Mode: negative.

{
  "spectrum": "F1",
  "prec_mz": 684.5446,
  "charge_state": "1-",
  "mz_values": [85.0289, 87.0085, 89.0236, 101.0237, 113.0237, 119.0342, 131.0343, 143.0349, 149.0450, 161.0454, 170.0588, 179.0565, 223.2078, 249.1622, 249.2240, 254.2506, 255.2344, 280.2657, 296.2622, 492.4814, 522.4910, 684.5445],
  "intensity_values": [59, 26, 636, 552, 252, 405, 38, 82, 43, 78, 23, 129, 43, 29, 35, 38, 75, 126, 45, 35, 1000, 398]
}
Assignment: Likely formula C39H75NO8 ([M-H]-, ion C39H74NO8-). Retention 9.0 min. Collision energy 25.

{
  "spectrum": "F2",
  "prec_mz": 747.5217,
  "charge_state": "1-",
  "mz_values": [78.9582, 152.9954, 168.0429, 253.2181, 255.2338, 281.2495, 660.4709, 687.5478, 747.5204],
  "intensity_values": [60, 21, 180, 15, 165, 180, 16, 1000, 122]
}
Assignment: Ion formula C40H76O10P-; adduct and structure open. This scan alone may not settle the call. The spectrum may be mixed. Retention 9.0 min. Collision energy 25.

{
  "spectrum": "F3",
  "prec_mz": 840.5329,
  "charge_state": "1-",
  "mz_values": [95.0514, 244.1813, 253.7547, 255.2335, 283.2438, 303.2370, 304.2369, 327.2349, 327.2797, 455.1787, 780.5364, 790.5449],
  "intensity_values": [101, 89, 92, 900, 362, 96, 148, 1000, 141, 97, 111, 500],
  "assignment": ["C6H7O-", "", "", "C16H31O2-", "C21H31-", "", "", "C22H31O2-", "", "", "", ""]
}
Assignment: Ion formula probably C46H80ClNO8P-. Retention 9.1 min. Collision energy 25.

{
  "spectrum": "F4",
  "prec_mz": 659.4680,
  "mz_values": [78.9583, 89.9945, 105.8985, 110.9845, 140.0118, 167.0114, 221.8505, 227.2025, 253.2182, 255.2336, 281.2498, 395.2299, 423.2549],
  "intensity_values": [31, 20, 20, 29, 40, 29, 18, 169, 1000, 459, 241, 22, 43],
  "assignment": ["", "", "", "", "", "", "", "C14H27O2-", "C16H29O2-", "C16H31O2-", "C18H33O2-", "", ""]
}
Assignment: Likely formula C36H69O8P ([M-H]-, ion C36H68O8P-). Class: Glycerophospholipids. Retention 9.2 min. Collision energy 25.
Candidates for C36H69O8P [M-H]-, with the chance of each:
  CCCCC=CCCCCCCCCCC(=O)OC(COC(=O)CCCCCCCCCCCCCCC)COP(=O)(O)OC (29%)
  not listed (71%)

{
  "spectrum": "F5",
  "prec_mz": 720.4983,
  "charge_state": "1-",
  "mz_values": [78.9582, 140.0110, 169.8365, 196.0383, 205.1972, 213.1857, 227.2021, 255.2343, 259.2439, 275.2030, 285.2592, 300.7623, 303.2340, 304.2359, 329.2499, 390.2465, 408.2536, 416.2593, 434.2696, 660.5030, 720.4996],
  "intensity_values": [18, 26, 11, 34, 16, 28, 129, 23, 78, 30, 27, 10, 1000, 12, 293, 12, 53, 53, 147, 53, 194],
  "assignment": ["", "", "", "", "", "", "C14H27O2-", "", "C19H31-", "", "", "", "C20H31O2-", "", "C22H33O2-", "", "C19H39NO6P-", "C21H39NO5P-", "C21H41NO6P-", "", "C41H71NO7P- precursor"]
}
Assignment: A weak lead: PE O-36:6, C41H72NO7P, [M-H]-. Retention 9.2 min. Collision energy 25.

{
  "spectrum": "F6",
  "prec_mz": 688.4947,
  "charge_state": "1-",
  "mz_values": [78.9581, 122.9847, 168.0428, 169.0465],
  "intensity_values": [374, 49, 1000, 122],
  "assignment": ["", "C2H4O4P-", "C4H11NO4P-", ""]
}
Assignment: Ion formula probably C37H71NO8P-. Another ion of the same compound would help confirm this. The spectrum may be mixed. Retention 9.2 min. Collision energy 25.

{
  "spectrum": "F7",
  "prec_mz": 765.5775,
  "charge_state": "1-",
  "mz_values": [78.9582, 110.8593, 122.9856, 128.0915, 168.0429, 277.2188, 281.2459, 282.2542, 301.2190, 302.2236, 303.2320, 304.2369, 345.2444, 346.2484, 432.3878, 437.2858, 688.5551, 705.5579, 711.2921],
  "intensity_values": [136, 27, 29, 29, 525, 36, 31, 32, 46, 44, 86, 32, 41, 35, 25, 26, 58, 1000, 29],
  "assignment": ["", "", "", "", "C4H11NO4P-", "", "", "", "C20H29O2-", "", "", "", "C22H33O3-", "", "", "", "", "C38H78N2O7P- (loss of C2H4O2)", ""]
}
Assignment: Likely the lipid SM 34:0;O3 (C39H81N2O7P, [M+HCOO]-). Retention 9.2 min. Collision energy 25.

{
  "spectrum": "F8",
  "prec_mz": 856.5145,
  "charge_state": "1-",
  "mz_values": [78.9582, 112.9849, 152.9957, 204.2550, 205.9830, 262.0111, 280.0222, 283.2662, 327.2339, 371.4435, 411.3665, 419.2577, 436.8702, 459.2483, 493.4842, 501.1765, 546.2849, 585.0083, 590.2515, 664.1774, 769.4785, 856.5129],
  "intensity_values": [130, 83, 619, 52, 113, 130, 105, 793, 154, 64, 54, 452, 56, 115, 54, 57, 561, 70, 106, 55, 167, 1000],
  "assignment": ["", "", "C3H6O5P-", "", "", "", "", "", "C22H31O2-", "", "", "C21H40O6P-", "", "", "", "", "C26H45NO9P-", "", "", "", "", "C48H75NO10P- precursor"]
}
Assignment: Ion formula probably C48H75NO10P-. Retention 9.3 min. Collision energy 25.

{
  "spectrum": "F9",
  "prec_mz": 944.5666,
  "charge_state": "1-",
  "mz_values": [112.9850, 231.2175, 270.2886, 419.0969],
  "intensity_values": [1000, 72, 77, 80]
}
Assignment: Ion formula probably C50H84NNaO12P-. Another ion of the same compound would help confirm this. Retention 9.3 min. Collision energy 25.

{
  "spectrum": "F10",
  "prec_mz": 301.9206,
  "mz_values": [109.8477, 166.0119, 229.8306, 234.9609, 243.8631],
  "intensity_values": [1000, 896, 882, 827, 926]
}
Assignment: Reads as inorganic or metal-containing ion. Retention 9.3 min. Collision energy 25.

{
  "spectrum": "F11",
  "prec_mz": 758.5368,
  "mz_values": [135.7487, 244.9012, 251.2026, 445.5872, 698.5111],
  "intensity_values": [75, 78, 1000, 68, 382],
  "assignment": ["", "", "C16H27O2-", "", ""]
}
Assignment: Ion formula probably C41H77NO9P-. Class: Glycerophospholipids. Retention 9.3 min. Collision energy 25.

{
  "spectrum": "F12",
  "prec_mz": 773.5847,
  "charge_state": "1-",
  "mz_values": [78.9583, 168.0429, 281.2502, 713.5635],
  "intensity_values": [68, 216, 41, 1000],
  "assignment": ["", "C4H11NO4P-", "C18H33O2-", "C40H78N2O6P- (loss of C2H4O2)"]
}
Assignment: Likely formula C41H81N2O6P ([M+HCOO]-, ion C42H82N2O8P-). Retention 9.3 min. Collision energy 25.

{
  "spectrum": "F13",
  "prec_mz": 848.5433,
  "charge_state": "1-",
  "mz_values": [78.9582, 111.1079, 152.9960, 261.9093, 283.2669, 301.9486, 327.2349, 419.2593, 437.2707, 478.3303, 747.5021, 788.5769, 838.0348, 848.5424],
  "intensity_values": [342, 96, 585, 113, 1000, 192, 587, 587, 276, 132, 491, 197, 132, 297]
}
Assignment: Ion formula probably C44H80O13P-. What was isolated is the M+1 isotope of that ion. Retention 9.3 min. Collision energy 25.

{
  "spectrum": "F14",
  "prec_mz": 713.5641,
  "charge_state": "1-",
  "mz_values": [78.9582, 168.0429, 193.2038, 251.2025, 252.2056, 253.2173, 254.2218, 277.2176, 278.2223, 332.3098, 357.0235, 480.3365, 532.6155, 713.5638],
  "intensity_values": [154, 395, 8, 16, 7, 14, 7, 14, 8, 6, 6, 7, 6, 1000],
  "assignment": ["", "C4H11NO4P-", "", "C16H27O2-", "", "", "", "", "", "", "", "", "", "C40H78N2O6P- precursor"]
}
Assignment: Ion formula probably C40H78N2O6P-. Another ion of the same compound would help confirm this. Retention 9.4 min. Collision energy 25.

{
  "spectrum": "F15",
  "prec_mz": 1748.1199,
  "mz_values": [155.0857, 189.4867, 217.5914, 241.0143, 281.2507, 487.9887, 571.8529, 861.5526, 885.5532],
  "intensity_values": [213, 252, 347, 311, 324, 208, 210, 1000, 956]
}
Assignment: Ion formula probably C92H165O26P2-. Another ion of the same compound would help confirm this. Some main peaks are unassigned, so the spectrum may be mixed. Retention 9.4 min. Collision energy 25.

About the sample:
Species: Homo sapiens
MS platform: ABI Sciex 6600 TripleTOF
Strain: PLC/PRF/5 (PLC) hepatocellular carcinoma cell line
Genotype: wild type
Material: Cultured cells
Sample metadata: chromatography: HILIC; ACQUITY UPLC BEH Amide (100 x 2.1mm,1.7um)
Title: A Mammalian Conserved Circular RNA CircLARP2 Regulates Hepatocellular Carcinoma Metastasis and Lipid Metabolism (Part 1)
